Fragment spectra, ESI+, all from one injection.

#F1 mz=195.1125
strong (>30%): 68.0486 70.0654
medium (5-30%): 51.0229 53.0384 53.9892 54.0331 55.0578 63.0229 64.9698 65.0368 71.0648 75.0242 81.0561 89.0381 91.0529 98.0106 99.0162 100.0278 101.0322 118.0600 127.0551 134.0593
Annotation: Tentative composition C10H15N2O2+. Confidence 0.60. RT 0.9 min.
Peak assignments: 134.0593 C8H8NO+ (loss of C2H7NO) | 91.0529 C7H7+ | 89.0381 C7H5+ | 70.0654 C4H8N+ | 68.0486 C4H6N+ | 65.0368 C5H5+ | 63.0229 C5H3+ | 54.0331 C3H4N+ | 53.0384 C4H5+ | 51.0229 C4H3+

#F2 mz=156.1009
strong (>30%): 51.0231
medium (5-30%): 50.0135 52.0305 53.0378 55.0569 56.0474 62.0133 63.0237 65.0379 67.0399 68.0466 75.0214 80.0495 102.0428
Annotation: Ion C8H14NO2+, likely [M+H]+ of C8H13NO2; structure open. Confidence 0.82. RT 0.9 min.
Peak assignments: 80.0495 C5H6N+ (loss of C3H8O2) | 65.0379 C5H5+ (loss of C3H9NO2) | 63.0237 C5H3+ (loss of C3H11NO2) | 53.0378 C4H5+ | 51.0231 C4H3+

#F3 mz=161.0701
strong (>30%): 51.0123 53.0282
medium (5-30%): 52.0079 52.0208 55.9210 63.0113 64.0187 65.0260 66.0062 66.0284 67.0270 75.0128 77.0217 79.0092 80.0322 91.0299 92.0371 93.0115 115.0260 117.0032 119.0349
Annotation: Fragments with one fitting formula: 64.0187 C4H2N+. RT 0.9 min.

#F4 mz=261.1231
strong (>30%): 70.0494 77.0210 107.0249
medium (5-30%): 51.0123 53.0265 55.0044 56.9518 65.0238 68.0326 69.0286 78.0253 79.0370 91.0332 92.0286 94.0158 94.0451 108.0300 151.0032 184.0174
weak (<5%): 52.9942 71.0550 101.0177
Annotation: Ion formula C14H17N2O3+; adduct and structure open. This scan alone may not settle the call. RT 0.9 min.

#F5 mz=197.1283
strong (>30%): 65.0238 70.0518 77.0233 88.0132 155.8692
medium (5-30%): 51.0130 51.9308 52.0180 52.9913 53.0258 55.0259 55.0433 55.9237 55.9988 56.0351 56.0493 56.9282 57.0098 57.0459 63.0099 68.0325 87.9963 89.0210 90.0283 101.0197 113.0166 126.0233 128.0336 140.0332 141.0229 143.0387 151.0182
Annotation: Tentative composition C10H17N2O2+. This scan alone may not settle the call. Some main peaks are unassigned, so the spectrum may be mixed. RT 0.9 min.

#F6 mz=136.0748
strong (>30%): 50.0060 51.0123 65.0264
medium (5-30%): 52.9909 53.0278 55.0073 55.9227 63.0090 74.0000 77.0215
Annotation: Tentative composition C8H10NO+. Some main peaks are unassigned, so the spectrum may be mixed. RT 1.0 min.

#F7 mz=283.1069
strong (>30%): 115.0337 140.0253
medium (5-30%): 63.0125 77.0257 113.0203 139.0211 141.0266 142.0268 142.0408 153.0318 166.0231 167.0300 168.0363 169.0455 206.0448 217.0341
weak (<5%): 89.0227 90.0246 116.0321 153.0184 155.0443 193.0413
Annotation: Ion formula C16H15N2O3+; adduct and structure open. This scan alone may not settle the call. Some main peaks are unassigned, so the spectrum may be mixed. RT 1.0 min.

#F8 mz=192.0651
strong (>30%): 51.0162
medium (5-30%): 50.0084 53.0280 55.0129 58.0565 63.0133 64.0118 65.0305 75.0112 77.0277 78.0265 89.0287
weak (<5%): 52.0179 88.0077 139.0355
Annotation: Ion formula C10H10NO3+; adduct and structure open. This scan alone may not settle the call. Some main peaks are unassigned, so the spectrum may be mixed. RT 1.0 min.

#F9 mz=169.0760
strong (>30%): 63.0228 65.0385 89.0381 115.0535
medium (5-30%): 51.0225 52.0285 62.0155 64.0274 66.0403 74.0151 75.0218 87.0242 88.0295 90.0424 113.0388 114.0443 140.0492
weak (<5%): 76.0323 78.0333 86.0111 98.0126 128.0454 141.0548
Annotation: Tentatively Norharman, c1ccc2c(c1)[nH]c1cnccc12 (C11H8N2, [M+H]+). Confidence 0.53. RT 1.0 min.
Possible structures for C11H8N2 [M+H]+ (probability): Norharman, c1ccc2c(c1)[nH]c1cnccc12 (53%) | C1=Cc2c[nH]c3cccc(c23)C=N1 (4%) | not listed (43%)
Peak assignments: 140.0492 C10H6N+ (loss of CH3N) | 115.0535 C9H7+ (loss of C2H2N2) | 113.0388 C9H5+ (loss of C2H4N2) | 89.0381 C7H5+ (loss of C4H4N2) | 78.0333 C5H4N+ (loss of C6H5N) | 65.0385 C5H5+ | 63.0228 C5H3+ | 51.0225 C4H3+

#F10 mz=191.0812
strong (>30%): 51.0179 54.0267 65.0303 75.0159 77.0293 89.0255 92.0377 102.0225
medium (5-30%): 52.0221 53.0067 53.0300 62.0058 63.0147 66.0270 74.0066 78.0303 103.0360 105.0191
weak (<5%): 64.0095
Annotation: Ion formula C10H11N2O2+; adduct and structure open. This scan alone may not settle the call. Some main peaks are unassigned, so the spectrum may be mixed. RT 1.1 min.

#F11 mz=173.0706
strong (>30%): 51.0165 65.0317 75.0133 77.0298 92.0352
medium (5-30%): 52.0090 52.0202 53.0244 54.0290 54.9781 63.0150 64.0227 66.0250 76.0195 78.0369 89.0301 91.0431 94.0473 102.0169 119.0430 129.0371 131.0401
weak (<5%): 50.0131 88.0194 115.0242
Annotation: Ion formula C10H9N2O+; adduct and structure open. This scan alone may not settle the call. Some main peaks are unassigned, so the spectrum may be mixed. RT 1.1 min.

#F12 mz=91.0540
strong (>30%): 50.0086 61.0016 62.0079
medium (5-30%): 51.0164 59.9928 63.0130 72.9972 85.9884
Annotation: Ion formula C7H7+; adduct and structure open. This scan alone may not settle the call. Some main peaks are unassigned, so the spectrum may be mixed. RT 1.1 min.

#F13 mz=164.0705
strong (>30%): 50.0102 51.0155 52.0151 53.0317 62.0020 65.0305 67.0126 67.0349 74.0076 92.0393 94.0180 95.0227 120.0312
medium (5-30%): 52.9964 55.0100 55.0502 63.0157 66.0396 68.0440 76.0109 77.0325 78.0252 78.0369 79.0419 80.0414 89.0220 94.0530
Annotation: Tentative composition C9H10NO2+. This scan alone may not settle the call. Some main peaks are unassigned, so the spectrum may be mixed. RT 1.1 min.

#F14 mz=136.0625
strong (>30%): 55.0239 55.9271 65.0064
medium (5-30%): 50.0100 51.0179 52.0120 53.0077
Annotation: Tentative composition C5H6N5+. Some main peaks are unassigned, so the spectrum may be mixed. RT 1.1 min.

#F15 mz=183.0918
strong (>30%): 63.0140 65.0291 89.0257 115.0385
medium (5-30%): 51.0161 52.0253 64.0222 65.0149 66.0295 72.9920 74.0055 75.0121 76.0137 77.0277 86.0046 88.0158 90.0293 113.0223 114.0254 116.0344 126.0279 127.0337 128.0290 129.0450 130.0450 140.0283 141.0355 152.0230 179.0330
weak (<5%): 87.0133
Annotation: Tentative composition C12H11N2+. This scan alone may not settle the call. Some main peaks are unassigned, so the spectrum may be mixed. RT 1.1 min.

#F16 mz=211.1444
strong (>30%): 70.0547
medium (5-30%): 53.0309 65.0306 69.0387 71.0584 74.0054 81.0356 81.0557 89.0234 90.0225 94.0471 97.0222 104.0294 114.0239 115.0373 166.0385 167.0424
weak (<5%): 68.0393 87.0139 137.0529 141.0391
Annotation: Tentative composition C11H19N2O2+. This scan alone may not settle the call. Some main peaks are unassigned, so the spectrum may be mixed. RT 1.1 min.

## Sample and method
Source: Antarctic bacteria
Acquired on: Agilent QTOF
Treatment: lipopolysaccharide (LPS)
Medium: M2
Study: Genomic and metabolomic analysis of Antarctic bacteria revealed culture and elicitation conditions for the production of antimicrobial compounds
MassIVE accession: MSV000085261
